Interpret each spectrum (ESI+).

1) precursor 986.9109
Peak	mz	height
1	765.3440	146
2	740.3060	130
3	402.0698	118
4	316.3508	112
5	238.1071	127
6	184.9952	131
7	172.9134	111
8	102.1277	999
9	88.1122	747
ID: Tentative composition C63H120NO6+. (p = 0.80).
Assigned peaks: 238.1071 = C12H16NO4+

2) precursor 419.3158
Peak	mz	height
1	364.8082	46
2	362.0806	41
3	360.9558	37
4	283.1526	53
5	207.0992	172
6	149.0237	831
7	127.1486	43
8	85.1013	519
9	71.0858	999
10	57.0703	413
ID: Ranked ion formulas (unconfirmed): C26H43O4+ (69% of fragment height). If right, neutral C26H42O4, [M+H]+. Under C26H43O4+: peaks explained: 149.0237 C8H5O3+, 127.1486 C9H19+, 85.1013 C6H13+, 71.0858 C5H11+, 57.0703 C4H9+. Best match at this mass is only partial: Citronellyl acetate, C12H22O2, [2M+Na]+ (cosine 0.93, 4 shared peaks).

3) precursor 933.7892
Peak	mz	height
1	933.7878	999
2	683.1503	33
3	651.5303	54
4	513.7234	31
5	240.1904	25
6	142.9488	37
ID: Composition C59H106NaO6+; not identified further. This ion alone may not settle the call.

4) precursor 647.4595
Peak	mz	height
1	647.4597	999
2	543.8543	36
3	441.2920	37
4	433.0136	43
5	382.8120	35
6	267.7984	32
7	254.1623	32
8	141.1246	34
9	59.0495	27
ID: Tentative composition C42H64O3P+.

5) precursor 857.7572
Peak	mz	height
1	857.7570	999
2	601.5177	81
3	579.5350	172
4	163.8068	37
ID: Tentative composition C53H102NaO6+. (p = 0.59).
Assigned peaks: 601.5177 = C37H70NaO4+; 857.7570 = C53H102NaO6+ (precursor)

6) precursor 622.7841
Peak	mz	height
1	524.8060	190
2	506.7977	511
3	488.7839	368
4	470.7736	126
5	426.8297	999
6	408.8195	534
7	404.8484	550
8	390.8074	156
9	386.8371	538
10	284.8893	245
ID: Likely inorganic or metal-containing ion. (p = 0.80).

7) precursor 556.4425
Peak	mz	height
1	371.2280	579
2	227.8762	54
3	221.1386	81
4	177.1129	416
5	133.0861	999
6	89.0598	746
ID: Likely Octaethylene glycol monododecyl ether, CCCCCCCCCCCCOCCOCCOCCOCCOCCOCCOCCOCCO or a close isomer (C28H58O9, [M+NH4]+). (p = 0.75).
Assigned peaks: 89.0598 = C4H9O2+; 133.0861 = C6H13O3+; 177.1129 = C8H17O4+; 221.1386 = C10H21O5+; 371.2280 = C16H35O9+
Possible structures for C28H58O9 [M+NH4]+ (probability): 0.75 Octaethylene glycol monododecyl ether, CCCCCCCCCCCCOCCOCCOCCOCCOCCOCCOCCOCCO; 0.25 none of these

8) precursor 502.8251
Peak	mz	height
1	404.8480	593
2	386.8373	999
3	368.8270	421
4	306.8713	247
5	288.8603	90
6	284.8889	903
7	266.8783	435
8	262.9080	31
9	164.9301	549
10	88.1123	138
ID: Likely inorganic or metal-containing ion. (p = 0.80).

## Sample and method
Organism: Homo sapiens
Instrument: Thermo Q Exactive Orbitrap
Sample: material: LNCaP AI cells; strain: LNCaP AI; extract: butanol-methanol (1:1); method: positive polarity, reversed-phase C18; chromatography: Reversed phase; Acquity CSH C18 (100 x 2.1mm, 1.7um)
Project: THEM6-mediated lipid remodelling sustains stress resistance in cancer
